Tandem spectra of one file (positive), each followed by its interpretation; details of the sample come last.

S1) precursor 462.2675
462.2682/1.00[precursor] 337.2531/0.72[C24H33O+] 126.0223/0.61[C2H8NO3S+] 319.2423/0.41[C24H31+] 209.1328/0.34[C16H17+] 227.1438/0.26[C16H19O+] 208.0644/0.16[C7H14NO4S+] 213.1637/0.15[C16H21+] 227.1789/0.13[C17H23+] 159.1171/0.12[C12H15+] 199.1487/0.11[C15H19+] 157.1016/0.08[C12H13+] 185.1330/0.08[C14H17+] 107.0861/0.08[C8H11+].
Result: Best ion formula, uncertain: C26H40NO4S+. Eluted at 6.1 min.

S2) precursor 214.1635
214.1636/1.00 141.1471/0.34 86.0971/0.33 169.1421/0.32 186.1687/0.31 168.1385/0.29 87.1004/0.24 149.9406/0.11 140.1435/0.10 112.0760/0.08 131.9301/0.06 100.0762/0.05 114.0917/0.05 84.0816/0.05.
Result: Neutral losses: CO to 186.1687, CH3NO to 169.1421. Fragments with one fitting formula: 140.1435 C9H18N+, 86.0971 C5H12N+, 84.0816 C5H10N+. Commonly read as 86.0971 (leucine or isoleucine immonium), though other structures fit. Eluted at 6.5 min.

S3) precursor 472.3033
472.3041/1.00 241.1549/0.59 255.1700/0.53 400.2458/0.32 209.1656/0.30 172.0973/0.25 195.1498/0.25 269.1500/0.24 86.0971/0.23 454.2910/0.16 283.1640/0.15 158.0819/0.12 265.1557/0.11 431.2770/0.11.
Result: Best ion formula, uncertain: C26H43NNaO5+. This ion alone may not settle the call. Eluted at 6.3 min.

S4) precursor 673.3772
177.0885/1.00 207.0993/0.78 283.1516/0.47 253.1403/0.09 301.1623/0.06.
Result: Unknown. Eluted at 6.4 min.

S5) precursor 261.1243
120.0812/1.00[C8H10N+] 261.1243/0.75[precursor] 215.1183/0.21[C13H15N2O+] 86.0608/0.18[C4H8NO+] 136.0760/0.17[C8H10NO+] 86.0971/0.12[C5H12N+] 187.1233/0.12[C12H15N2+] 197.1287/0.10 233.1289/0.09[C13H17N2O2+] 243.1131/0.08[C14H15N2O2+] 114.0554/0.08[C5H8NO2+] 233.1645/0.06 188.1438/0.06 107.0496/0.05[C7H7O+].
Result: Likely cyclo(-L-Phe-D-6-Hyp), O=C1C(Cc2ccccc2)N=C(O)C2(O)CCCN12 or a close isomer (C14H16N2O3, [M+H]+). Class: Carboxylic acids and derivatives. Eluted at 6.7 min.
Ranked candidates for C14H16N2O3 [M+H]+: 30% cyclo(Phe-4-Hyp), O=C1C(Cc2ccccc2)N=C(O)C2CC(O)CN12 | 22% cyclo(-L-Phe-D-6-Hyp), O=C1C(Cc2ccccc2)N=C(O)C2(O)CCCN12 | 8% O=C1NC(Cc2ccccc2)C(=O)N2CCC(O)C12 | 6% 3S-hydroxylcyclo(S-Pro-S-Phe), O=C1NC(Cc2ccccc2)C(=O)N2C(O)CCC12 | 34% none of these

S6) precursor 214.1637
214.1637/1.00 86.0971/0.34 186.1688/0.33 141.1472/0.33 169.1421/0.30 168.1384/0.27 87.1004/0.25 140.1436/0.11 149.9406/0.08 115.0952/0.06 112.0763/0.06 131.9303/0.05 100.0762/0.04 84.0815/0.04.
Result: Neutral losses: CO to 186.1688, CH3NO to 169.1421. Fragments with one fitting formula: 140.1436 C9H18N+, 86.0971 C5H12N+, 84.0815 C5H10N+. Commonly read as 86.0971 (leucine or isoleucine immonium), though other structures fit. Eluted at 6.4 min.

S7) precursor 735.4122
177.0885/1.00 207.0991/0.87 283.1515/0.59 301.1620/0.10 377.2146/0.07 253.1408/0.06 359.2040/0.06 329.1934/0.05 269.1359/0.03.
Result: Candidate ion formulas, none certain: C41H60NaO10+ (100% of fragment height). Eluted at 6.3 min.

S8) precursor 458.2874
299.1971/1.00[C15H27N2O4+] 241.1545/0.18[C12H21N2O3+] 255.1704/0.16[C13H23N2O3+] 253.1917/0.16[C14H25N2O2+] 86.0971/0.15[C5H12N+] 140.1073/0.10[C8H14NO+] 458.2921/0.10[precursor] 195.1497/0.10[C11H19N2O+] 285.1487/0.10 169.1339/0.08[C9H17N2O+] 209.1652/0.07[C12H21N2O+] 386.2271/0.07[C18H32N3O6+] 158.1180/0.07[C8H16NO2+] 172.0968/0.06[C8H14NO3+].
Result: Ion C22H40N3O7+, likely [M+H]+ of C22H39N3O7; structure open. Class: Carboxylic acids and derivatives. Eluted at 6.2 min.

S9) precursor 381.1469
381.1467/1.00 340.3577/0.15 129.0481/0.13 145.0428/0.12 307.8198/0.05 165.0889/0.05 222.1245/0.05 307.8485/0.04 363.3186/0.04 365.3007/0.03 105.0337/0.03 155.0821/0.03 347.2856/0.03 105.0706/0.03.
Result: Ion formula C24H22NaO3+; adduct and structure open. This ion alone may not settle the call. Eluted at 6.6 min.

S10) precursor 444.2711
285.1812/1.00[C14H25N2O4+] 299.1968/0.31[C15H27N2O4+] 239.1756/0.17[C13H23N2O2+] 444.2709/0.12[precursor] 241.1549/0.10[C12H21N2O3+] 140.1072/0.07[C8H14NO+] 158.1177/0.06[C8H16NO2+] 169.1338/0.05[C9H17N2O+] 86.0971/0.05[C5H12N+] 195.1494/0.05[C11H19N2O+] 144.1021/0.05[C7H14NO2+] 253.1911/0.04[C14H25N2O2+] 155.1180/0.04 255.1708/0.04.
Result: Ion C21H38N3O7+, likely [M+H]+ of C21H37N3O7; structure open. Class: Carboxylic acids and derivatives. Eluted at 6.1 min.

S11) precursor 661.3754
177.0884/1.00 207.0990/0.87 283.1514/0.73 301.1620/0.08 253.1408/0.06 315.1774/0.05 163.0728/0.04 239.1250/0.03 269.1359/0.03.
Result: Candidate ion formulas, none certain: C31H58NaO13+ (100% of fragment height). Eluted at 6.1 min.

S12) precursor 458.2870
241.1548/1.00[C12H21N2O3+] 299.1968/0.88[C15H27N2O4+] 195.1495/0.60[C11H19N2O+] 400.2445/0.44[C19H34N3O6+] 269.1499/0.43[C13H21N2O4+] 255.1705/0.38[C13H23N2O3+] 251.1393/0.33[C13H19N2O3+] 172.0970/0.27[C8H14NO3+] 223.1443/0.26[C12H19N2O2+] 86.0971/0.21[C5H12N+] 386.2290/0.19[C18H32N3O6+] 209.1652/0.16[C12H21N2O+] 158.0813/0.14[C7H12NO3+] 458.2863/0.14[precursor].
Result: Ion C22H40N3O7+, likely [M+H]+ of C22H39N3O7; structure open. A better scan would help confirm this. Eluted at 6.1 min.

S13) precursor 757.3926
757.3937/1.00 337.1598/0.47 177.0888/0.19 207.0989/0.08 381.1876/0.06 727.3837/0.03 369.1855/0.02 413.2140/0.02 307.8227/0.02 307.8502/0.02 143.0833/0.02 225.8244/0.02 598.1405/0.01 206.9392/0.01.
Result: Candidate ion formulas, none certain: C43H58NaO10+ (82% of fragment height). Eluted at 6.1 min.

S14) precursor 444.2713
285.1811/1.00[C14H25N2O4+] 241.1548/0.19[C12H21N2O3+] 239.1756/0.19[C13H23N2O2+] 299.1968/0.13[C15H27N2O4+] 195.1495/0.09[C11H19N2O+] 444.2714/0.09[precursor] 158.1177/0.08[C8H16NO2+] 227.1392/0.08[C11H19N2O3+] 86.0971/0.07[C5H12N+] 169.1337/0.07[C9H17N2O+] 126.0916/0.07[C7H12NO+] 386.2289/0.06[C18H32N3O6+] 269.1502/0.05[C13H21N2O4+] 172.0968/0.04[C8H14NO3+].
Result: Ion C21H38N3O7+, likely [M+H]+ of C21H37N3O7; structure open. Class: Carboxylic acids and derivatives. Eluted at 6.0 min.

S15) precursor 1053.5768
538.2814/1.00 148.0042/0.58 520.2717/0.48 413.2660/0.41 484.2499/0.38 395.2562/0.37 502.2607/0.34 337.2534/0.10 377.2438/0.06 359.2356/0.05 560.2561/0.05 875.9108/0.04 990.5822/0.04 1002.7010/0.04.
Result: Ion formula C52H90N2NaO14S2+; adduct and structure open. Class: Steroids and steroid derivatives. Eluted at 6.0 min.

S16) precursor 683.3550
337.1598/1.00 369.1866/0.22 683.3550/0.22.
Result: Candidate ion formulas, none certain: C37H51N2O10+ (74% of fragment height). Eluted at 6.2 min.

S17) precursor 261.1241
120.0812/1.00[C8H10N+] 261.1242/0.65[precursor] 215.1182/0.19[C13H15N2O+] 86.0607/0.18[C4H8NO+] 136.0760/0.15[C8H10NO+] 86.0971/0.13[C5H12N+] 187.1233/0.12[C12H15N2+] 197.1287/0.10 233.1291/0.08[C13H17N2O2+] 114.0554/0.07[C5H8NO2+] 243.1138/0.06[C14H15N2O2+] 188.1435/0.06 233.1649/0.06 107.0498/0.06[C7H7O+].
Result: Likely cyclo(-L-Phe-D-6-Hyp), O=C1C(Cc2ccccc2)N=C(O)C2(O)CCCN12 or a close isomer (C14H16N2O3, [M+H]+). Class: Carboxylic acids and derivatives. Eluted at 6.6 min.
Ranked candidates for C14H16N2O3 [M+H]+: 30% cyclo(Phe-4-Hyp), O=C1C(Cc2ccccc2)N=C(O)C2CC(O)CN12 | 22% cyclo(-L-Phe-D-6-Hyp), O=C1C(Cc2ccccc2)N=C(O)C2(O)CCCN12 | 8% O=C1NC(Cc2ccccc2)C(=O)N2CCC(O)C12 | 6% 3S-hydroxylcyclo(S-Pro-S-Phe), O=C1NC(Cc2ccccc2)C(=O)N2C(O)CCC12 | 34% none of these

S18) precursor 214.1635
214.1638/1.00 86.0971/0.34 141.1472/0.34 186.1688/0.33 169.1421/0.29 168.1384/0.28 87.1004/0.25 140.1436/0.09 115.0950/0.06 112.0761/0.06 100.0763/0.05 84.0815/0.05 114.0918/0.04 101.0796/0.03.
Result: Neutral losses: CO to 186.1688, CH3NO to 169.1421. Fragments with one fitting formula: 140.1436 C9H18N+, 86.0971 C5H12N+, 84.0815 C5H10N+. Commonly read as 86.0971 (leucine or isoleucine immonium), though other structures fit. Eluted at 6.3 min.

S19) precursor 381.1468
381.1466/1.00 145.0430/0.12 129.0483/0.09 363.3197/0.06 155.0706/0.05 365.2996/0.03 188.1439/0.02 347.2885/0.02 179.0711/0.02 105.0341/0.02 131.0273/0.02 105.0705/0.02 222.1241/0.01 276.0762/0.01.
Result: Ion formula C24H22NaO3+; adduct and structure open. This ion alone may not settle the call. Eluted at 6.5 min.

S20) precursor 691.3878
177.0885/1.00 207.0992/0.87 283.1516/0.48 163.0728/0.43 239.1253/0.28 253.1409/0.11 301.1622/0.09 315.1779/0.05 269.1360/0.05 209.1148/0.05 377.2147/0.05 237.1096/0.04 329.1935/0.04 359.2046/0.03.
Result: Candidate ion formulas, none certain: C32H60NaO14+ (98% of fragment height). Eluted at 6.0 min.

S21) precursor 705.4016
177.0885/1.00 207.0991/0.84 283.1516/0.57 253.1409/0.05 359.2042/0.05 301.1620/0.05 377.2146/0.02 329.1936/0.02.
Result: Candidate ion formulas, none certain: C33H62NaO14+ (100% of fragment height). Eluted at 6.3 min.

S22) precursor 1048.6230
462.2679/1.00 337.2531/0.33 480.2784/0.26 498.2893/0.18 319.2422/0.16 126.0223/0.14[C2H8NO3S+] 227.1427/0.08[C16H19O+] 209.1325/0.08 208.0641/0.06[C7H14NO4S+] 516.2983/0.05 213.1635/0.04[C16H21+] 199.1496/0.03 159.1175/0.02 227.1806/0.02.
Result: Best ion formula, uncertain: C52H94N3O14S2+. This ion alone may not settle the call. Eluted at 6.0 min.

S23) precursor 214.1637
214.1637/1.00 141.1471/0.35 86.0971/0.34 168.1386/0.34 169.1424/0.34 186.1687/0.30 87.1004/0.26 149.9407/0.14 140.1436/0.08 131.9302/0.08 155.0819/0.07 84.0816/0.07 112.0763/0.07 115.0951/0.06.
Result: Neutral losses: CO to 186.1687, CH3NO to 169.1424. Fragments with one fitting formula: 140.1436 C9H18N+, 86.0971 C5H12N+, 84.0816 C5H10N+. Commonly read as 86.0971 (leucine or isoleucine immonium), 84.0816 (lysine or pipecolate immonium), though other structures fit. Eluted at 6.6 min.

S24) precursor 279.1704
120.0812/1.00[C8H10N+] 86.0971/0.49[C5H12N+] 159.0808/0.39[C11H11O+] 166.0866/0.07[C9H12NO2+] 105.0703/0.06[C8H9+] 279.1695/0.06[precursor] 133.0650/0.06[C9H9O+] 131.0859/0.06[C10H11+] 149.0235/0.04[C8H5O3+] 233.1661/0.04 132.1024/0.03 91.0549/0.02 166.0477/0.02.
Result: [M+H]+ of C15H22N2O3; a weak lead is H-Phe-Leu-OH, CC(C)CC(NC(=O)C(N)Cc1ccccc1)C(=O)O or something close to it. Class: Carboxylic acids and derivatives. Eluted at 6.3 min.

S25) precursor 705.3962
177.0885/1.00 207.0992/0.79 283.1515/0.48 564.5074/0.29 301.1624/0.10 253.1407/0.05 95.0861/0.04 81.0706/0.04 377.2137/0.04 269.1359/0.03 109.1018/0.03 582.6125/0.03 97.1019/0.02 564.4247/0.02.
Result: Candidate ion formulas, none certain: C40H58NaO9+ (74% of fragment height). Eluted at 6.5 min.

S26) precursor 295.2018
136.1123/1.00[C9H14N+] 249.1964/0.50[C15H25N2O+] 80.0502/0.39[C5H6N+] 295.2015/0.30[precursor] 136.0760/0.25[C8H10NO+] 181.1338/0.16[C10H17N2O+] 86.0971/0.16[C5H12N+] 94.0657/0.08[C6H8N+] 251.2118/0.06[C15H27N2O+] 120.0811/0.05[C8H10N+] 277.1909/0.05[C16H25N2O2+] 182.0809/0.02 231.1140/0.02 91.0547/0.02.
Result: Ion C16H27N2O3+, likely [M+H]+ of C16H26N2O3; structure open. A better scan would help confirm this. Eluted at 6.2 min.

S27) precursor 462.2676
462.2675/1.00[precursor] 337.2529/0.80[C24H33O+] 126.0222/0.76[C2H8NO3S+] 319.2423/0.43[C24H31+] 209.1327/0.34[C16H17+] 227.1435/0.27[C16H19O+] 208.0641/0.21[C7H14NO4S+] 213.1639/0.18[C16H21+] 199.1484/0.17[C15H19+] 227.1787/0.14[C17H23+] 159.1171/0.14[C12H15+] 241.1949/0.09[C18H25+] 157.1015/0.09[C12H13+] 185.1327/0.09[C14H17+].
Result: Best ion formula, uncertain: C26H40NO4S+. Eluted at 6.0 min.

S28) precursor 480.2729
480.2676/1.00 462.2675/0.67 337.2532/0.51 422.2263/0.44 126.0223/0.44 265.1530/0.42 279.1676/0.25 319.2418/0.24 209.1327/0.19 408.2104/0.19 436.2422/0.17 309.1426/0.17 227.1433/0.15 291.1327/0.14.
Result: Unknown. Eluted at 6.1 min.

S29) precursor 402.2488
138.0552/1.00[C7H8NO2+] 168.0658/0.21[C8H10NO3+] 144.0658/0.21[C6H10NO3+] 186.0765/0.17[C8H12NO4+] 126.0551/0.14[C6H8NO2+] 98.0604/0.06[C5H8NO+] 96.0449/0.04[C5H6NO+] 204.0869/0.04[C8H14NO5+] 357.2195/0.02 198.1279/0.02 212.1440/0.02.
Result: Ion C20H36NO7+, likely [M+H]+ of C20H35NO7; structure open. Class: Organooxygen compounds. Eluted at 6.3 min.

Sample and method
Source: Alteromonas
Instrument: Q Exactive
Genotype: wild type
Medium: iron-supplemented medium
Extract: PPL SPE, not acidified
Data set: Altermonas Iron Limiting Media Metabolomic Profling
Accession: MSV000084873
